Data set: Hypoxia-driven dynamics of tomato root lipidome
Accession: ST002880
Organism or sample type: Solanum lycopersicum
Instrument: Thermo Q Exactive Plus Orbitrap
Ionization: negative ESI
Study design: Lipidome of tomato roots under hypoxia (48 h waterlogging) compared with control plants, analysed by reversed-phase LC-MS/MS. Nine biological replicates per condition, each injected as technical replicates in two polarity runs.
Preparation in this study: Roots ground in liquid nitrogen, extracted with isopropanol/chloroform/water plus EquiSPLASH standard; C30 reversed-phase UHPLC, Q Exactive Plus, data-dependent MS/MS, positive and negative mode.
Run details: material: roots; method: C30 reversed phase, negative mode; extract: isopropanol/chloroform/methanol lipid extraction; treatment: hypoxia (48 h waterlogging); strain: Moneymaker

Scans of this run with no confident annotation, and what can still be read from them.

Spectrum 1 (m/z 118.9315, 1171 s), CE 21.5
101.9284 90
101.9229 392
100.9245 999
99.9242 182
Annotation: Reads as inorganic or metal-containing ion. Estimated probability 0.80. The spectrum may be mixed.

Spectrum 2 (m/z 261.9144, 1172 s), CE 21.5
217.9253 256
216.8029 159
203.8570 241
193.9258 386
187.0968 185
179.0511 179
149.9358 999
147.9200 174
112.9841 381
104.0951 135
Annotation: Reads as inorganic or metal-containing ion. Estimated probability 0.80.

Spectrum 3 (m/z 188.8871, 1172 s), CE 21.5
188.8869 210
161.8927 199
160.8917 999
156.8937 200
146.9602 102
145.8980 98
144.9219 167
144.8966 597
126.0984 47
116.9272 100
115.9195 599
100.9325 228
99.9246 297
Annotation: Reads as inorganic or metal-containing ion. Estimated probability 0.80.

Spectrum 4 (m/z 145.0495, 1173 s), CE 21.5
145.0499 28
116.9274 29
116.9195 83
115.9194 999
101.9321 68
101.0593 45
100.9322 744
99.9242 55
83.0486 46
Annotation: Reads as inorganic or metal-containing ion. Estimated probability 0.80. The spectrum may be mixed.

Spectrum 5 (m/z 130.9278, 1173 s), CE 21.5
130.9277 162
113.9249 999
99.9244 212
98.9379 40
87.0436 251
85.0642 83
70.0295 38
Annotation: Reads as inorganic or metal-containing ion. Estimated probability 0.80. The spectrum may be mixed.

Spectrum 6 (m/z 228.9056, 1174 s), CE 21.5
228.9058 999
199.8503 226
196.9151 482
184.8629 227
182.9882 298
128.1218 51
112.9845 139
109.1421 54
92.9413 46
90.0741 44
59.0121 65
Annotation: Reads as inorganic or metal-containing ion. Estimated probability 0.80.

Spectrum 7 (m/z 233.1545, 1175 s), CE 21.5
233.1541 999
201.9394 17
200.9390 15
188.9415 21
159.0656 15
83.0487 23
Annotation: Reads as inorganic or metal-containing ion. A better scan would help confirm this. Estimated probability 0.78.

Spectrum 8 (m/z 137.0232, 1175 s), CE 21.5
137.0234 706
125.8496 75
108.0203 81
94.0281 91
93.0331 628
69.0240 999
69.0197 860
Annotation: Mass differences fit CO2 to 93.0331.

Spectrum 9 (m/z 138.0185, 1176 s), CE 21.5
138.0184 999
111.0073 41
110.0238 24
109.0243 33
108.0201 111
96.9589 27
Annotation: Reads as inorganic or metal-containing ion. A better scan would help confirm this. Estimated probability 0.78.

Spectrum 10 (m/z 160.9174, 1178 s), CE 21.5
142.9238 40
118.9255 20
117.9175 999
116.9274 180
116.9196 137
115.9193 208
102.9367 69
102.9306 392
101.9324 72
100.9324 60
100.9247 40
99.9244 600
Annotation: Reads as inorganic or metal-containing ion. Estimated probability 0.80. The spectrum may be mixed.

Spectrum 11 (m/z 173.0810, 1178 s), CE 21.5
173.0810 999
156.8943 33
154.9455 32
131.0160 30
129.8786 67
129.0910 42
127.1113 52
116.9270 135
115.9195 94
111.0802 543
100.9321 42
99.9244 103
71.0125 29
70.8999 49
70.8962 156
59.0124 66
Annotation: Reads as inorganic or metal-containing ion. A better scan would help confirm this. Estimated probability 0.78.

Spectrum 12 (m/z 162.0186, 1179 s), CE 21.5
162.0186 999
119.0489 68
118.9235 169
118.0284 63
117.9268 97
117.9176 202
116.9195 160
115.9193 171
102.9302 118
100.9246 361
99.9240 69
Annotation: Reads as inorganic or metal-containing ion. Estimated probability 0.80. The spectrum may be mixed.

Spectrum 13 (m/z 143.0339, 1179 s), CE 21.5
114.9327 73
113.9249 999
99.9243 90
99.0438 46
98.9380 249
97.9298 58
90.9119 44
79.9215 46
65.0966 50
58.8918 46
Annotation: Reads as inorganic or metal-containing ion. Estimated probability 0.80. The spectrum may be mixed.

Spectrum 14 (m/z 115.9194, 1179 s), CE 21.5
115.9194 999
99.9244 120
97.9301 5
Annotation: Reads as inorganic or metal-containing ion. A better scan would help confirm this. Estimated probability 0.78.

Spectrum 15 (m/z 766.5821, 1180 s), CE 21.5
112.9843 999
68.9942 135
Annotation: Best ion formula, uncertain: C42H81NNaO9-. Another ion of the same compound would help confirm this.

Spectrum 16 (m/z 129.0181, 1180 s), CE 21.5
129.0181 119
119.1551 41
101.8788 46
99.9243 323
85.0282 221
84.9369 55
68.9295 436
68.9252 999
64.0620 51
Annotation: Reads as inorganic or metal-containing ion. Estimated probability 0.80. The spectrum may be mixed.

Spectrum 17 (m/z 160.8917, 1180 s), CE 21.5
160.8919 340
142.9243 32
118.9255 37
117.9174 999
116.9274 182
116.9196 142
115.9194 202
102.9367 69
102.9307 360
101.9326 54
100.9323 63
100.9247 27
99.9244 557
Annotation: Reads as inorganic or metal-containing ion. Estimated probability 0.80. The spectrum may be mixed.

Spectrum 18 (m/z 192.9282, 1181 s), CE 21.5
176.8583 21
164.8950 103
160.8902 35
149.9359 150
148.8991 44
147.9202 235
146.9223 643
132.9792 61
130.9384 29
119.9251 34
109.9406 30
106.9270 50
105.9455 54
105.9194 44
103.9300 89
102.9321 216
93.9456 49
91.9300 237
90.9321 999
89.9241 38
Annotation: Reads as inorganic or metal-containing ion. Estimated probability 0.80.

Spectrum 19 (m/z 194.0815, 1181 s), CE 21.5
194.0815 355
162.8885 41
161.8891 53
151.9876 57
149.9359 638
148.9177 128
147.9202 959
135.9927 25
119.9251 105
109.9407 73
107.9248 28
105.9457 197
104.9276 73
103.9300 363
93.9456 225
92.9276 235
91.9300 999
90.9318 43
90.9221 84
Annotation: Reads as inorganic or metal-containing ion. Estimated probability 0.80. The spectrum may be mixed.
